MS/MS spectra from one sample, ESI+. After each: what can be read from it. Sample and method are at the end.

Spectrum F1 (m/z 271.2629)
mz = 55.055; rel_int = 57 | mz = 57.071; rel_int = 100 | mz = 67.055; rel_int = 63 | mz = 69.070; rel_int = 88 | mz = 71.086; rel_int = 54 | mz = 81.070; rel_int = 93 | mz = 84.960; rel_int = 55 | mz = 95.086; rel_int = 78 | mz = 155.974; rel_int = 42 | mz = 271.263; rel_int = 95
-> Low-mass fragments fit 71.086 C5H11+, 69.070 C5H9+, 67.055 C5H7+, 57.071 C4H9+, 55.055 C4H7+. It comes off at 5.9 min.

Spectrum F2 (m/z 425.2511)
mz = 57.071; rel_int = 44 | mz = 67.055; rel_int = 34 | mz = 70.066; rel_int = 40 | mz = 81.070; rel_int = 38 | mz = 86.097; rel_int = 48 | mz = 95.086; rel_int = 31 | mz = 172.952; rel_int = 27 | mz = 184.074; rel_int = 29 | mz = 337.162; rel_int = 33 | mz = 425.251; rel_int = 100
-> Low-mass fragments fit 95.086 C7H11+, 86.097 C5H12N+, 81.070 C6H9+, 70.066 C4H8N+, 67.055 C5H7+, 57.071 C4H9+. Possible markers: 70.066 (proline immonium). It comes off at 5.8 min.

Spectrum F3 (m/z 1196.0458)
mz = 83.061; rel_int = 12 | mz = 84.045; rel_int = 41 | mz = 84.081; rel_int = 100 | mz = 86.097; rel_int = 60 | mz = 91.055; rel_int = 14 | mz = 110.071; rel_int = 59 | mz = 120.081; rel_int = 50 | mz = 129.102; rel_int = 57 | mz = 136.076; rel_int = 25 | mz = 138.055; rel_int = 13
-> Low-mass fragments fit 120.081 C8H10N+, 110.071 C5H8N3+, 91.055 C7H7+, 86.097 C5H12N+, 84.081 C5H10N+, 84.045 C4H6NO+, 83.061 C4H7N2+. Possible markers: 120.081 (phenylalanine immonium), 110.071 (histidine immonium), 84.081 (lysine or pipecolate immonium). It comes off at 5.9 min.

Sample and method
Species: Mus musculus
Acquired on: Q Exactive Plus
Run details: strain: C3H/HeJ; method: C8 column, positive mode, Q Exactive Plus; treatment: uninfected, no treatment; health: healthy; time: 17 days after infection; material: oesophagus
Title: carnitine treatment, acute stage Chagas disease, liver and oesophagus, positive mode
